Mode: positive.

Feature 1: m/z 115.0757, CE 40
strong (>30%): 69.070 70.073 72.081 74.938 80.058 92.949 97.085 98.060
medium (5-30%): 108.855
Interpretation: Likely formula C6H10O2 ([M+H]+, ion C6H11O2+). The spectrum may be mixed. Retention time: 12.5 min.

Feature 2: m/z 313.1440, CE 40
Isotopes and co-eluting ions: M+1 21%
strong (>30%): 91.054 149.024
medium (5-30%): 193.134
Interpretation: [M+H]+ of C19H20O4; probably Benzyl butyl phthalate, CCCCOC(=O)c1ccccc1C(=O)OCc1ccccc1 or a near isomer. Confidence 0.86. Retention time: 12.5 min.
Candidates for C19H20O4 [M+H]+, with the chance of each: Benzyl butyl phthalate, CCCCOC(=O)c1ccccc1C(=O)OCc1ccccc1, p=86% | not listed, p=14%
Fragment ions: 91.054 C7H7+ | 149.024 C8H5O3+ loss of C11H16O

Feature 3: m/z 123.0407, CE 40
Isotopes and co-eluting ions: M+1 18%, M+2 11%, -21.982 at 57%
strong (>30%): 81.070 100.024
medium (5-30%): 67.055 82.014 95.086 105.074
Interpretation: Fragments with one fitting formula: 67.055 C5H7+. No formula scored well. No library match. Retention time: 12.5 min.

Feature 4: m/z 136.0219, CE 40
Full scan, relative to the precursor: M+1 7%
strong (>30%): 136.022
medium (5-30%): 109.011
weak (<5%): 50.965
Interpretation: The ion is C7H6NS+. A better scan would help confirm this. Confidence 0.97. Retention time: 12.5 min.
Fragment ions: 109.011 C6H5S+ loss of HCN | 136.022 precursor

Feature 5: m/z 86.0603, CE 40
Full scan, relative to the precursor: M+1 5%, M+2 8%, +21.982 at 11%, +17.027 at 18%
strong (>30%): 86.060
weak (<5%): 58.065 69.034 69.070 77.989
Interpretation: Likely formula C4H7NO ([M+H]+, ion C4H8NO+). Confidence 0.88. Retention time: 12.5 min.
Candidates, with the chance of each: 2-Pyrrolidinone, OC1=NCCC1 as [M+H]+, p=20% | gamma-Aminobutyric acid, NCCCC(=O)O as [M+H-H2O]+, p=3% | not listed, p=77%
Fragment ions: 58.065 C3H8N+ loss of CO | 69.034 C4H5O+ loss of NH3 | 86.060 precursor

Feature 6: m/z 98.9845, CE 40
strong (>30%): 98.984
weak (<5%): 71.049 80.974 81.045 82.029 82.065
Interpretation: Tentative composition H4O4P+. May be an in-source fragment. Retention time: 12.5 min.

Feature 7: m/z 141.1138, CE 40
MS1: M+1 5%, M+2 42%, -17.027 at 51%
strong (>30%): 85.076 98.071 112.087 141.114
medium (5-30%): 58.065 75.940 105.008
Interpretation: [M+H]+ of C6H12N4; probably Methenamine, C1N2CN3CN1CN(C2)C3 or a near isomer. Likely class: Diazinanes. Confidence 0.89. Retention time: 12.5 min.
Candidates for C6H12N4 [M+H]+, with the chance of each: Methenamine, C1N2CN3CN1CN(C2)C3, p=44% | not listed, p=56%
Fragment ions: 58.065 C3H8N+ loss of C3H5N3 | 85.076 C4H9N2+ loss of C2H4N2 | 98.071 C4H8N3+ loss of C2H5N | 112.087 C5H10N3+ loss of CH3N | 141.114 precursor

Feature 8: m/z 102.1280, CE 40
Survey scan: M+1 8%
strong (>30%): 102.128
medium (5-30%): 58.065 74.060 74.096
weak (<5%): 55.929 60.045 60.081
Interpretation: Likely Triethylamine, CCN(CC)CC (C6H15N, [M+H]+). Likely class: Organonitrogen compounds. A better scan would help confirm this. Confidence 0.76. Retention time: 12.4 min.
Candidates for C6H15N [M+H]+, with the chance of each: Triethylamine, CCN(CC)CC, p=76% | not listed, p=24%
Fragment ions: 58.065 C3H8N+ loss of C3H8 | 60.081 C3H10N+ loss of C3H6 | 74.096 C4H12N+ loss of C2H4 | 102.128 precursor

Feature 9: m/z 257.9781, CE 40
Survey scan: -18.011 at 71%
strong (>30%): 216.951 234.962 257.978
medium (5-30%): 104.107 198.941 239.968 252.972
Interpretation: Likely inorganic or metal-containing ion. Confidence 0.80. Retention time: 12.4 min.

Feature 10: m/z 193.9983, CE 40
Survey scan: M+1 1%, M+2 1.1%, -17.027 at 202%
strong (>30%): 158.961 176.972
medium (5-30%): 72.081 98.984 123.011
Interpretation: Likely Medronic acid, O=P(O)(O)CP(=O)(O)O (CH6O6P2, [M+NH4]+). Confidence 0.80. Retention time: 12.5 min.
Candidates for CH6O6P2 [M+NH4]+, with the chance of each: Medronic acid, O=P(O)(O)CP(=O)(O)O, p=80% | not listed, p=20%
Fragment ions: 158.961 CH5O5P2+ loss of H2O + NH3 | 176.972 CH7O6P2+ loss of NH3

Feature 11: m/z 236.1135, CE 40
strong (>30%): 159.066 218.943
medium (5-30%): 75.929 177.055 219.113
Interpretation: Tentative composition C9H18NO6+. Much of the strong signal is not assigned to this ion. The spectrum may be mixed. Retention time: 12.5 min.

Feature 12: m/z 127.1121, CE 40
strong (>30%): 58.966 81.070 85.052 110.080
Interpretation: The ion is C8H15O+. The spectrum may be mixed. Retention time: 12.5 min.

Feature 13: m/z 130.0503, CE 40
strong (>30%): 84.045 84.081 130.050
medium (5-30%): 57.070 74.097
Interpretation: Likely formula C5H7NO3 ([M+H]+, ion C5H8NO3+). The spectrum may be mixed. Retention time: 12.5 min.

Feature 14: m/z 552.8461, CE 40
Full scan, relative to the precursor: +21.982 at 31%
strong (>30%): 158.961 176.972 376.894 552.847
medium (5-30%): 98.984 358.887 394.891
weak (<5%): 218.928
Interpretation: Likely inorganic or metal-containing ion. Confidence 0.80. Retention time: 12.5 min.

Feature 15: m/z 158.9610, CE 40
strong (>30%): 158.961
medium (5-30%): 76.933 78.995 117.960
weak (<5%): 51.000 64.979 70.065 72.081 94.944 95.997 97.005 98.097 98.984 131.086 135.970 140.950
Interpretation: Tentative composition CH5O5P2+. May be an in-source fragment. Retention time: 12.5 min.

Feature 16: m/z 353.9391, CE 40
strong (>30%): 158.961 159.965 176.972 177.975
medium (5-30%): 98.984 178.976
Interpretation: Likely inorganic or metal-containing ion. Confidence 0.80. Retention time: 12.5 min.

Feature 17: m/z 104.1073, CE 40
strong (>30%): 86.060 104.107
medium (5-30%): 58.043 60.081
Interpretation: Tentative composition C5H14NO+. The spectrum may be mixed. Retention time: 12.4 min.

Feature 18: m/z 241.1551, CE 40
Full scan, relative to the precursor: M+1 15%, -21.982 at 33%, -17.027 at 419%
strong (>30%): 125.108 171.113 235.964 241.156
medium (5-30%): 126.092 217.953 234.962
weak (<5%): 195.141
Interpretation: Tentative composition C12H21N2O3+. Confidence 0.64. Retention time: 12.5 min.
Fragment ions: 125.108 C7H13N2+ loss of C5H8O3 | 126.092 C7H12NO+ loss of C5H9NO2 | 171.113 C8H15N2O2+ loss of C4H6O | 241.156 precursor

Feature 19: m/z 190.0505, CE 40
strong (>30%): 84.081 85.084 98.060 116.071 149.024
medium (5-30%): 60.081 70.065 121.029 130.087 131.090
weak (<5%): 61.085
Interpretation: Tentative composition C10H8NO3+. A better scan would help confirm this. Much of the strong signal is not assigned to this ion. The spectrum may be mixed. Retention time: 12.5 min.

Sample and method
Mass spectrometer: Thermo Q Exactive HF-X Orbitrap
Preparation in this study: Serum extracted with 10 volumes ice-cold 80% methanol with 13C6-hippuric acid internal standard; HILIC (SeQuant ZIC-pHILIC) LC-MS on Q Exactive HF-X, full MS with polarity switching; pooled QC with data-dependent MS/MS.
This injection: run type: pooled QC; method: positive ion data-dependent MS/MS; material: Blood (serum); chromatography: HILIC; SeQuant ZIC- pHILIC (150 x 2.1mm,5um)
Data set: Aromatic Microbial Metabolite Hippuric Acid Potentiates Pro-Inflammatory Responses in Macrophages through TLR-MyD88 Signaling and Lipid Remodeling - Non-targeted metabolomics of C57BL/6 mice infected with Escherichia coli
